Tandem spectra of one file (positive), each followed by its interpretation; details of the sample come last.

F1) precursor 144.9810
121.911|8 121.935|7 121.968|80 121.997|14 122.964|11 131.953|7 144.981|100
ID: Tentative composition C2H7ClO3P+. Some main peaks are unassigned, so the spectrum may be mixed. tR 5.1 min.

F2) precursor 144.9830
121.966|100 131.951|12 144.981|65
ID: Reads as inorganic or metal-containing ion. tR 5.4 min.

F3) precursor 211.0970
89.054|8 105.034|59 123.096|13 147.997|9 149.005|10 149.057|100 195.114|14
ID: The ion is C11H15O4+. This scan alone may not settle the call. Some main peaks are unassigned, so the spectrum may be mixed. tR 5.4 min.

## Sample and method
MS platform: maXis
Run type: blank
Method: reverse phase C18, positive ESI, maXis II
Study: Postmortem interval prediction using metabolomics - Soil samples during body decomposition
